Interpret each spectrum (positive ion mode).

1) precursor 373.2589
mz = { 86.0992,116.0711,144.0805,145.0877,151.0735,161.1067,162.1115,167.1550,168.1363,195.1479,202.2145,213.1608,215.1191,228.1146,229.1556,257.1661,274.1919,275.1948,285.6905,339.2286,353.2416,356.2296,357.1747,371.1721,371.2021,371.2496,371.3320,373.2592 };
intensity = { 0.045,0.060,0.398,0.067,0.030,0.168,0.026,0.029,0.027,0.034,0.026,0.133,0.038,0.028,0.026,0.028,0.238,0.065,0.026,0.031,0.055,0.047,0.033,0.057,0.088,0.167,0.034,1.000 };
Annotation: Likely formula C21H32N4O2 ([M+H]+, ion C21H33N4O2+). A better scan would help confirm this. RT 214 s.
Fragment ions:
116.0711 C5H10NO2+
144.0805 C10H10N+
145.0877 C10H11N+•
161.1067 C10H13N2+
167.1550 C10H19N2+
195.1479 C11H19N2O+ (loss of C10H14N2O)
356.2296 C21H30N3O2+ (loss of NH3)
373.2592 C21H33N4O2+ (precursor)

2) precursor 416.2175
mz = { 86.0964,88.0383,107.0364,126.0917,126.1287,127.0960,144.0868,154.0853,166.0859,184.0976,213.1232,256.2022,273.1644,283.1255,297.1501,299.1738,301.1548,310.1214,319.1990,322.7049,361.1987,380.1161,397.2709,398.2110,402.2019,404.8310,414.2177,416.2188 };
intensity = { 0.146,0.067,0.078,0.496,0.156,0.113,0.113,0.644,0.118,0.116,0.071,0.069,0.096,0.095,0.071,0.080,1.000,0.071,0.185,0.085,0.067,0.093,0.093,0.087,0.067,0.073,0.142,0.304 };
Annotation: Likely formula C22H29N3O5 ([M+H]+, ion C22H30N3O5+). A better scan would help confirm this. RT 215 s.
Fragment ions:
86.0964 C5H12N+
88.0383 C3H6NO2+
126.0917 C7H12NO+
154.0853 C8H12NO2+
166.0859 C9H12NO2+
184.0976 C9H14NO3+
213.1232 C10H17N2O3+
273.1644 C21H21+ (loss of CH9N3O5)
299.1738 C18H23N2O2+ (loss of C4H7NO3)
301.1548 C17H21N2O3+ (loss of C5H9NO2)
319.1990 C18H27N2O3+ (loss of C4H3NO2)
361.1987 C21H29O5+ (loss of CHN3)
402.2019 C21H28N3O5+ (loss of CH2)
416.2188 C22H30N3O5+ (precursor)

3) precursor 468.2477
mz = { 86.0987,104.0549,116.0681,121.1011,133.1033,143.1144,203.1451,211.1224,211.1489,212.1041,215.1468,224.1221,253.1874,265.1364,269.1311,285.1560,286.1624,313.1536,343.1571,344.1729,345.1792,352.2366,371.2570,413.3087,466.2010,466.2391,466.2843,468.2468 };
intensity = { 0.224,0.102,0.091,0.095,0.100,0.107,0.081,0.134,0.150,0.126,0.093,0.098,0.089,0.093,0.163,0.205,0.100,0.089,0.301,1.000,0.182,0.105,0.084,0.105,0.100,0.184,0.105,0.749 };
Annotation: Small ions: 121.1011 C9H13+. Formula candidates: C26H34N3O5+ 0.09. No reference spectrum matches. RT 215 s.

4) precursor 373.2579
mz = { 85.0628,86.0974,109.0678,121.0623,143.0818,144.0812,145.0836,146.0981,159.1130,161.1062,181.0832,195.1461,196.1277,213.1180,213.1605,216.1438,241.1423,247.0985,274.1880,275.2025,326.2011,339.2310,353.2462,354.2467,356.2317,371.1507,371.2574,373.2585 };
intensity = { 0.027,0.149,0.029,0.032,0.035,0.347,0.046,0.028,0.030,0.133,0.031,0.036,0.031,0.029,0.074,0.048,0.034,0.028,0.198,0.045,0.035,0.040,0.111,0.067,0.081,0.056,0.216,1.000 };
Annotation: Ion formula probably C21H33N4O2+. A better scan would help confirm this. RT 216 s.

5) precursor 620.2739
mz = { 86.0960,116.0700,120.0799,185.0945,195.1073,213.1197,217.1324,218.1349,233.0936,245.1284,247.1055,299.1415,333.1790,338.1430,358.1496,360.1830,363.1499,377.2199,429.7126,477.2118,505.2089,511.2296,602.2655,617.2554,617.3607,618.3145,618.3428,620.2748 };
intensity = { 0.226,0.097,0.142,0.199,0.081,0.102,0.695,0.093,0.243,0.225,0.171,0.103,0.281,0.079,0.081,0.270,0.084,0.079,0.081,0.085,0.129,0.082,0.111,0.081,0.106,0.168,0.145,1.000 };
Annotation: Likely formula C29H41N5O8S ([M+H]+, ion C29H42N5O8S+). Class: Polypeptides. A better scan would help confirm this. RT 216 s.
Candidates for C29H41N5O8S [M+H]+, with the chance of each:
CSCCC(NC(=O)C(N)CCC(=O)O)C(=O)N1CCCC1C(=O)NC(Cc1ccccc1)C(=O)N1CCCC1C(=O)O (in silico) 0.19
other 0.81
Fragment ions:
86.0960 C5H12N+
116.0700 C5H10NO2+
120.0799 C8H10N+
185.0945 C13H13O+
195.1073 C5H15N4O4+
213.1197 C5H17N4O5+
217.1324 C13H17N2O+
245.1284 C14H17N2O2+
333.1790 C18H25N2O4+
602.2655 C29H40N5O7S+ (loss of H2O)
620.2748 C29H42N5O8S+ (precursor)

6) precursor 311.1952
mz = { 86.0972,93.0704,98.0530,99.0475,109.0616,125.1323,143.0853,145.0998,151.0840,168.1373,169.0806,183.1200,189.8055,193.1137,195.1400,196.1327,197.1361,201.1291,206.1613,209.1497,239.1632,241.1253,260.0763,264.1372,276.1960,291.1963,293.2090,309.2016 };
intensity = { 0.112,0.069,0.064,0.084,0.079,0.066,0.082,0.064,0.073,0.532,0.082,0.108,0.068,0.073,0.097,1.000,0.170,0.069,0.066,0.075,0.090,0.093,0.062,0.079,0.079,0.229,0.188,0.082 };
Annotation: Ion formula probably C16H27N2O4+. RT 217 s.
Fragment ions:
86.0972 C5H12N+
93.0704 C7H9+
109.0616 C2H9N2O3+
125.1323 C9H17+ (loss of C7H10N2O4)
143.0853 C11H11+ (loss of C5H16N2O4)
145.0998 C11H13+ (loss of C5H14N2O4)
168.1373 C10H18NO+ (loss of C6H9NO3)
196.1327 C11H18NO2+ (loss of C5H9NO2)
209.1497 C8H21N2O4+ (loss of C8H6)
239.1632 C14H23O3+ (loss of C2H4N2O)

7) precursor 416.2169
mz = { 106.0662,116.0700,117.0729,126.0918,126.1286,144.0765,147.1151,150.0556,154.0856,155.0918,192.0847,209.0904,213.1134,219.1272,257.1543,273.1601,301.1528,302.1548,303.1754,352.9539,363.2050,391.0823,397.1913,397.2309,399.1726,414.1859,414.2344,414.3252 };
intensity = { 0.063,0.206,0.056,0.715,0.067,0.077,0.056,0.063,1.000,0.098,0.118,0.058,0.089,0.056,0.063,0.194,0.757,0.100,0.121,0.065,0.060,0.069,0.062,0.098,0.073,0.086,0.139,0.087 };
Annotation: Ion formula probably C22H30N3O5+. A better scan would help confirm this. RT 217 s.
Fragment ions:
116.0700 C5H10NO2+
126.0918 C7H12NO+
126.1286 C8H16N+
144.0765 C5H10N3O2+
150.0556 C8H8NO2+
154.0856 C8H12NO2+
192.0847 C7H14NO5+
209.0904 C10H13N2O3+
257.1543 C17H21O2+ (loss of C5H9N3O3)
273.1601 C16H21N2O2+ (loss of C6H9NO3)
301.1528 C17H21N2O3+ (loss of C5H9NO2)

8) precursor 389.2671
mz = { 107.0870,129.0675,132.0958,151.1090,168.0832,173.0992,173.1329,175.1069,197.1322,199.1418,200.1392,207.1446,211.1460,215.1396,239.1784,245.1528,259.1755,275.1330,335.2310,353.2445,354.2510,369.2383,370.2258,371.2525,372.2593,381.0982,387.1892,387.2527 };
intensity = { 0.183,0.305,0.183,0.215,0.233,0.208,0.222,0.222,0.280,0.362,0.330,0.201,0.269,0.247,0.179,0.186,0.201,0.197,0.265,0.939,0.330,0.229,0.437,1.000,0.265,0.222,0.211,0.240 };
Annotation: Composition C24H37O4+; not identified further. May be an in-source fragment. RT 218 s.

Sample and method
Organism or sample type: Mus musculus
Acquired on: maXis
Preparation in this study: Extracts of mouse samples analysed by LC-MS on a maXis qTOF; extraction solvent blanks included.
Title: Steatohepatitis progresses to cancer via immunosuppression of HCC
